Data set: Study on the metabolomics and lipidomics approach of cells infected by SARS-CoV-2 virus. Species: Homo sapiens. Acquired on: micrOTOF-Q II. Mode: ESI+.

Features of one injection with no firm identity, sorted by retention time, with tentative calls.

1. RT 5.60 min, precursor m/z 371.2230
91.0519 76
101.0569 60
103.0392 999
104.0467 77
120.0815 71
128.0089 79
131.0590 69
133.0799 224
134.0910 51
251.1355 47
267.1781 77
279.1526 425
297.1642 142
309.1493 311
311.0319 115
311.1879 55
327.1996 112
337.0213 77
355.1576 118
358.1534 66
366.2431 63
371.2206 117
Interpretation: Small ions: 131.0590 C8H7N2+, 103.0392 C4H7O3+. No formula scored well. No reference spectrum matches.

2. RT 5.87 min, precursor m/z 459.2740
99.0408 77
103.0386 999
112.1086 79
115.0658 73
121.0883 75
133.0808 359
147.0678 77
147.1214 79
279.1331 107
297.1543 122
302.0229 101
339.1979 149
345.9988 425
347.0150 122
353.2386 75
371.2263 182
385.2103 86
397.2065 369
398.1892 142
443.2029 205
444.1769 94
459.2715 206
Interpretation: [M+H]+ of C20H42O11; best candidate, uncertain: decaethylene glycol, OCCOCCOCCOCCOCCOCCOCCOCCOCCOCCO. A better scan would help confirm this.
Possible structures for C20H42O11 [M+H]+ (probability): decaethylene glycol, OCCOCCOCCOCCOCCOCCOCCOCCOCCOCCO: 0.51; something else: 0.49
Peak assignments: 397.2065 C17H33O10+ loss of C3H10O; 371.2263 C16H35O9+ loss of C4H8O2; 339.1979 C15H31O8+; 297.1543 C12H25O8+; 103.0386 C4H7O3+

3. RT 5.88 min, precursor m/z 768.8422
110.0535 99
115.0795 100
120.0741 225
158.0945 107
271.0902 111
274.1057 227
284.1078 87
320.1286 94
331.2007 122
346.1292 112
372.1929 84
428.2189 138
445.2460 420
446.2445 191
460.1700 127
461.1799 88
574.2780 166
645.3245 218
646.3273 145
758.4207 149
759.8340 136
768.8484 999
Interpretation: No formula scored well. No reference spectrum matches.

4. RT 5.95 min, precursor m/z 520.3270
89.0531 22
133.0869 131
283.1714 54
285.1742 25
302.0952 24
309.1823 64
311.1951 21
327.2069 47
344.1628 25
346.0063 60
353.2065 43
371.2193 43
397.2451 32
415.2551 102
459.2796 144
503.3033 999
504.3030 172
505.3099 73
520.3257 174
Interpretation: [M+NH4]+ of C22H46O12; best candidate, uncertain: undecaethylene glycol, OCCOCCOCCOCCOCCOCCOCCOCCOCCOCCOCCO. A better scan would help confirm this.
Possible structures for C22H46O12 [M+NH4]+ (probability): undecaethylene glycol, OCCOCCOCCOCCOCCOCCOCCOCCOCCOCCOCCO: 0.56; something else: 0.44
Peak assignments: 520.3257 C22H50NO12+ precursor; 503.3033 C22H47O12+ loss of NH3; 459.2796 C20H43O11+ loss of C2H7NO; 415.2551 C21H37NO7+•

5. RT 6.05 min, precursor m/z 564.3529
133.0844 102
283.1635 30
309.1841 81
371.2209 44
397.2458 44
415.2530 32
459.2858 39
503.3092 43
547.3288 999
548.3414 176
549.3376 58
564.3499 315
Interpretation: [M+NH4]+ of C24H50O13; best candidate, uncertain: dodecaethylene glycol, OCCOCCOCCOCCOCCOCCOCCOCCOCCOCCOCCOCCO. A better scan would help confirm this.
Possible structures for C24H50O13 [M+NH4]+ (probability): dodecaethylene glycol, OCCOCCOCCOCCOCCOCCOCCOCCOCCOCCOCCOCCO: 0.68; something else: 0.32
Peak assignments: 564.3499 C24H54NO13+ precursor; 547.3288 C24H51O13+ loss of NH3; 309.1841 C21H25O2+; 133.0844 C6H13O3+

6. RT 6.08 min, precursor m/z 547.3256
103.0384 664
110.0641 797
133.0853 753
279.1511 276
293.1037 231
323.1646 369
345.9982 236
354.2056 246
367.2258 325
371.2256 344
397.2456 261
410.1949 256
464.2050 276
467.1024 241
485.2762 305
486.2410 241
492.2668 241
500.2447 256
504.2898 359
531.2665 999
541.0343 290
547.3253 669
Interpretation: Ion formula probably C24H51O13+. A better scan would help confirm this. Some main peaks are unassigned, so the spectrum may be mixed.

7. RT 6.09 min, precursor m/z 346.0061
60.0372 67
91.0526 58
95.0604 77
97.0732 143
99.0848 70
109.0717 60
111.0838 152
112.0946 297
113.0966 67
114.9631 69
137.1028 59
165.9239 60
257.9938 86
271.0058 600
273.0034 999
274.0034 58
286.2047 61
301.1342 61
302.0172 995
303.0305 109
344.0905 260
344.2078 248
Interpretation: Precursor loses CO2 to 302.0172. Small ions: 95.0604 C5H7N2+. No formula scored well. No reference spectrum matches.

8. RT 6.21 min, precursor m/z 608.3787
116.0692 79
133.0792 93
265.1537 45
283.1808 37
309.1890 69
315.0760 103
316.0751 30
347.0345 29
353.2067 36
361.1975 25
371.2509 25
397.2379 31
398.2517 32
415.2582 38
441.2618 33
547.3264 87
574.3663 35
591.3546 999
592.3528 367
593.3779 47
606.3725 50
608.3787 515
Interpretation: Ion formula probably C26H58NO14+.
Peak assignments: 592.3528 C25H54NO14+ loss of CH4; 591.3546 C26H55O14+ loss of NH3; 547.3264 C24H51O13+ loss of C2H7NO; 309.1890 C14H29O7+

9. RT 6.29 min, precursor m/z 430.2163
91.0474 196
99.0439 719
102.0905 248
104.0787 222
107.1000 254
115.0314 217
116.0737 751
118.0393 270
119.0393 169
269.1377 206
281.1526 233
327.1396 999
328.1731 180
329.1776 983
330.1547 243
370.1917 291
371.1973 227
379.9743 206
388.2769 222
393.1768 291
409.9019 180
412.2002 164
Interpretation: Ion formula probably C22H33NNaO6+.

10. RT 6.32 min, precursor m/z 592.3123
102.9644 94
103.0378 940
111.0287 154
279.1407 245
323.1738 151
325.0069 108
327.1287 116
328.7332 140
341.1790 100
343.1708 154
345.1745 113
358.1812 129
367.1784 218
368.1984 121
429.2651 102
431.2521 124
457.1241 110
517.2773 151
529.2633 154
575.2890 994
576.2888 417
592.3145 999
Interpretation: Precursor loses NH3 to 575.2890. Small ions: 103.0378 C4H7O3+. No formula scored well. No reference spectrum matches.

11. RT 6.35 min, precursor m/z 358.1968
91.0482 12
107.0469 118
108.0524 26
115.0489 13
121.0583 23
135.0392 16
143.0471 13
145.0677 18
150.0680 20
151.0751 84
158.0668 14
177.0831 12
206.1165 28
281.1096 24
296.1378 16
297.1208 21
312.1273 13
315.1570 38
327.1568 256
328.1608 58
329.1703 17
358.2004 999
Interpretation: Ion formula probably C21H28NO4+.
Peak assignments: 358.2004 C21H28NO4+ precursor; 327.1568 C20H23O4+ loss of CH5N; 315.1570 C19H23O4+ loss of C2H5N; 206.1165 C12H16NO2+; 151.0751 C9H11O2+

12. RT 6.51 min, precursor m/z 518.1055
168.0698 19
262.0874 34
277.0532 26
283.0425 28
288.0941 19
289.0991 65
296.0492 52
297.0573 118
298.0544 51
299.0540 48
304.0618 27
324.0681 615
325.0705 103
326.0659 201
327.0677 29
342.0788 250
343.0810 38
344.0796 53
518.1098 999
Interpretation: Tentatively 1-hydroxymidazolam beta-glucuronide, O=C(O)C1OC(OCc2ncc3n2-c2ccc(Cl)cc2C(c2ccccc2F)=NC3)C(O)C(O)C1O or a related isomer (C24H21ClFN3O7, [M+H]+).
Possible structures for C24H21ClFN3O7 [M+H]+ (probability): 1-hydroxymidazolam beta-glucuronide, O=C(O)C1OC(OCc2ncc3n2-c2ccc(Cl)cc2C(c2ccccc2F)=NC3)C(O)C(O)C1O: 0.65; 4-hydroxymidazolam beta-glucuronide, Cc1ncc2n1-c1ccc(Cl)cc1C(c1ccccc1F)=NC2OC1OC(C(=O)O)C(O)C(O)C1O: 0.05; something else: 0.30
Peak assignments: 518.1098 C24H22ClFN3O7+ precursor; 342.0788 C18H14ClFN3O+; 324.0681 C18H12ClFN3+; 297.0573 C17H11ClFN2+; 296.0492 C11H10N3O7+; 283.0425 C16H9ClFN2+; 277.0532 C14H11ClFN2O+; 262.0874 C14H13FNO3+

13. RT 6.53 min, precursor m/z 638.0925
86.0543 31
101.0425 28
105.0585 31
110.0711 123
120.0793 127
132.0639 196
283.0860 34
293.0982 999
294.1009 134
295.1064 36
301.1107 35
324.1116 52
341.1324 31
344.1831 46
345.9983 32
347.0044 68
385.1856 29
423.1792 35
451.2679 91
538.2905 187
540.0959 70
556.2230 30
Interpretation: Small ions: 132.0639 C5H10NO3+, 120.0793 C8H10N+. No formula scored well. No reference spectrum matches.

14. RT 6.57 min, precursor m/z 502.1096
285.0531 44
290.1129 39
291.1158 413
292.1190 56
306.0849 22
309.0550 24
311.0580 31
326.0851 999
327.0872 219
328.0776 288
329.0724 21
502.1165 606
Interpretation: [M+H]+ of C24H21ClFN3O6; best candidate, uncertain: Cc1n2c(c[n+]1C1OC(C(=O)[O-])C(O)C(O)C1O)CN=C(c1ccccc1F)c1cc(Cl)ccc1-2.
Possible structures for C24H21ClFN3O6 [M+H]+ (probability): Cc1n2c(c[n+]1C1OC(C(=O)[O-])C(O)C(O)C1O)CN=C(c1ccccc1F)c1cc(Cl)ccc1-2: 0.68; something else: 0.32
Peak assignments: 502.1165 C24H22ClFN3O6+ precursor; 328.0776 C17H14NO6+

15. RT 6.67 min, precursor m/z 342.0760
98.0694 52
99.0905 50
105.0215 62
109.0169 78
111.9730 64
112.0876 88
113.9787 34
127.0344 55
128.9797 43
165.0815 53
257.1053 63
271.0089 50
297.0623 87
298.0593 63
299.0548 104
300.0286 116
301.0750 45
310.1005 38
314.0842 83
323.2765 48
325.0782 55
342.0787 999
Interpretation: Precursor loses C3H6 to 300.0286. Small ions: 99.0905 C5H11N2+. No formula scored well. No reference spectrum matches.

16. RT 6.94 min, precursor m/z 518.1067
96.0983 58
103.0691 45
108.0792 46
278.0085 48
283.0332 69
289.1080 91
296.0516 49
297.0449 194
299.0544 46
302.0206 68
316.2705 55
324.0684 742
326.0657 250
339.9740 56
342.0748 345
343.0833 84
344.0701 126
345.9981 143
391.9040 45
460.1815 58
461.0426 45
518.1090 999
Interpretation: Ion formula probably C24H22ClFN3O7+.
Possible structures for C24H21ClFN3O7 [M+H]+ (probability): 1-hydroxymidazolam beta-glucuronide, O=C(O)C1OC(OCc2ncc3n2-c2ccc(Cl)cc2C(c2ccccc2F)=NC3)C(O)C(O)C1O: 0.38; 4-hydroxymidazolam beta-glucuronide, Cc1ncc2n1-c1ccc(Cl)cc1C(c1ccccc1F)=NC2OC1OC(C(=O)O)C(O)C(O)C1O: 0.09; O=C(O)C1OC(OCc2cnc3n2-c2ccc(Cl)cc2C(c2ccccc2F)=NC3)C(O)C(O)C1O: 0.04; something else: 0.49
Peak assignments: 518.1090 C24H22ClFN3O7+ precursor; 344.0701 C21H11FNO3+; 324.0684 C18H12ClFN3+; 296.0516 C10H15ClNO7+; 108.0792 C7H10N+

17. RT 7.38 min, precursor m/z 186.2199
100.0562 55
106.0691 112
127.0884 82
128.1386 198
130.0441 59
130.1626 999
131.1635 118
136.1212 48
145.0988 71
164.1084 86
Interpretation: Ion formula probably C12H28N+. Some main peaks are unassigned, so the spectrum may be mixed.

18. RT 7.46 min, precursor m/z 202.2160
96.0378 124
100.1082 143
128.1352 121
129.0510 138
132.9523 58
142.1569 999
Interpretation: Ion formula probably C12H28NO+. A better scan would help confirm this. Some main peaks are unassigned, so the spectrum may be mixed.

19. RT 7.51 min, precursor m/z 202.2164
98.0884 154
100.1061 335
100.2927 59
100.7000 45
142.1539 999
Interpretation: Ion formula probably C12H28NO+. A better scan would help confirm this. Some main peaks are unassigned, so the spectrum may be mixed.

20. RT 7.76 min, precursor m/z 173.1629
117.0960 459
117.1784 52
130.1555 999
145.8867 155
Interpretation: Ion formula probably C9H21N2O+. Some main peaks are unassigned, so the spectrum may be mixed.

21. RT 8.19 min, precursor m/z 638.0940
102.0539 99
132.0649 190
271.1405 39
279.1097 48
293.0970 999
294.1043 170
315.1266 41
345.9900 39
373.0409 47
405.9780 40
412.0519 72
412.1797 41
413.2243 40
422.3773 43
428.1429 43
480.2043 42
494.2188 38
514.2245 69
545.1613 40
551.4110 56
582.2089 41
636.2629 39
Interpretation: Small ions: 132.0649 C5H10NO3+, 102.0539 C4H8NO2+. No formula scored well. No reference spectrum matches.

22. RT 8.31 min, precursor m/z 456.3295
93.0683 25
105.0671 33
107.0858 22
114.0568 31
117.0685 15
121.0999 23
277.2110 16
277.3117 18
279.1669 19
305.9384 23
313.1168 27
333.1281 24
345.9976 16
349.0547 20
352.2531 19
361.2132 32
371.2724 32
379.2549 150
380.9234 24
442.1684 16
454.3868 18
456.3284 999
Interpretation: Small ions: 121.0999 C9H13+, 117.0685 C9H9+, 107.0858 C8H11+. No formula scored well. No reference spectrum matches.
